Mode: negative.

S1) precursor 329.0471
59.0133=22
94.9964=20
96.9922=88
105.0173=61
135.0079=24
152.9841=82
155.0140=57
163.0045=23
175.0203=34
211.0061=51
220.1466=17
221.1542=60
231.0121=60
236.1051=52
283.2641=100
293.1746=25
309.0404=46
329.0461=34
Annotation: Precursor loses HF to 309.0404. Eluted at 66 s. Energy setting: 35.

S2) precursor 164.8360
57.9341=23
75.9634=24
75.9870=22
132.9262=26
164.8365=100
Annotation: Likely inorganic or metal-containing ion. The spectrum may be mixed. Eluted at 98 s. Energy setting: 35.

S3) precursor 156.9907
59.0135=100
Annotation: Precursor loses H3PO4 to 59.0135. Eluted at 107 s. Energy setting: 35.

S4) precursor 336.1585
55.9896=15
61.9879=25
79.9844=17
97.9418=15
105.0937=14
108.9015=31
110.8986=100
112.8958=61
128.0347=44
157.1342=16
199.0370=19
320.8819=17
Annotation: Tentative composition C15H27ClNO5-. This ion alone may not settle the call. Much of the strong signal is not assigned to this ion. Eluted at 178 s. Energy setting: 35.

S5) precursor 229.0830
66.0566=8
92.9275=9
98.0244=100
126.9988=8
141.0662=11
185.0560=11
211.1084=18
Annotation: Ion C9H13N2O5-, likely [M-H]- of C9H14N2O5; structure open. The spectrum may be mixed. Eluted at 184 s. Energy setting: 35.
Peaks:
98.0244 = C4H4NO2-
141.0662 = C6H9N2O2- (C3H4O3 lost)
185.0560 = C7H9N2O4- (C2H4O lost)

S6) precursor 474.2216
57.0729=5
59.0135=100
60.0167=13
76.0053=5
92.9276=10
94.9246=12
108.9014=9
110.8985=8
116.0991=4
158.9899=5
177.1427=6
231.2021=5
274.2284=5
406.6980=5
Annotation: Tentative composition C26H33O8-. The selected precursor is its M+1 isotope peak. Eluted at 192 s. Energy setting: 35.

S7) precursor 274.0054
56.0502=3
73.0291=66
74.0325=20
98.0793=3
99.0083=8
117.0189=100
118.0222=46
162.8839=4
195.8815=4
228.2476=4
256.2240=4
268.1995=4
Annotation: Not annotated. Eluted at 244 s. Energy setting: 35.

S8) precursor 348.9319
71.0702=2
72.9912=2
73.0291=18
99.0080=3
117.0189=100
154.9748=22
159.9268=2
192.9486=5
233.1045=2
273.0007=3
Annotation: Tentative formulas, best first: C12H5BrF3O4- 0.17. Eluted at 251 s. Energy setting: 35.

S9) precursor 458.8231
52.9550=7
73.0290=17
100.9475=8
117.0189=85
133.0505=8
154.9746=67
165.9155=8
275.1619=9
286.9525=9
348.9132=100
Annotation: Likely inorganic or metal-containing ion. Eluted at 253 s. Energy setting: 35.

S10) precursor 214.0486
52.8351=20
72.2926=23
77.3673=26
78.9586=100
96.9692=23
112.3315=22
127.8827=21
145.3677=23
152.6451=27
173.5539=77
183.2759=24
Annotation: Ion C5H13NO6P-, likely [M-H]- of C5H14NO6P; structure open. Much of the strong signal is not assigned to this ion. Eluted at 391 s. Energy setting: 35.

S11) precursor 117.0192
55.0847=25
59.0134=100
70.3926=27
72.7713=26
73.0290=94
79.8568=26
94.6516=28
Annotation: Tentative composition C4H5O4-. The spectrum may be mixed. Eluted at 508 s. Energy setting: 35.
Peaks:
59.0134 = C2H3O2- (C2H2O2 lost)
73.0290 = C3H5O2- (CO2 lost)

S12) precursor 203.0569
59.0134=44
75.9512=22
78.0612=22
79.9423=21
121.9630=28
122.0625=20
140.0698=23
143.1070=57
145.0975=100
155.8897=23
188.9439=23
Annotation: Not annotated. Eluted at 511 s. Energy setting: 35.

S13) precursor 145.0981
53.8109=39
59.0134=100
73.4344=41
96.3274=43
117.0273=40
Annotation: Ion formula C6H13N2O2-; adduct and structure open. A better scan would help confirm this. Much of the strong signal is not assigned to this ion. Eluted at 543 s. Energy setting: 35.

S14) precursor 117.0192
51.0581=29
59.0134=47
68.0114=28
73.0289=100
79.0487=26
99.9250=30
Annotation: Tentative composition C4H5O4-. This spectrum alone may not be enough to confirm it. The spectrum may be mixed. Eluted at 550 s. Energy setting: 35.
Peaks:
59.0134 = C2H3O2- (C2H2O2 lost)
73.0289 = C3H5O2- (CO2 lost)

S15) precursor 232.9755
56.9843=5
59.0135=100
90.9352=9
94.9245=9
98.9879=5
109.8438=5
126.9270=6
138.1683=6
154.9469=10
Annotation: Tentative formulas, best first: C7H5O7S- 0.55. Top candidate: [M-H]- of C7H6O7S. Eluted at 1282 s. Energy setting: 35.

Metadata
Organism or sample type: Vibrio cholerae
Mass spectrometer: Thermo Fusion Orbitrap
Material: bacterial cells
Strain: N16961 background
Method: hilic neg
This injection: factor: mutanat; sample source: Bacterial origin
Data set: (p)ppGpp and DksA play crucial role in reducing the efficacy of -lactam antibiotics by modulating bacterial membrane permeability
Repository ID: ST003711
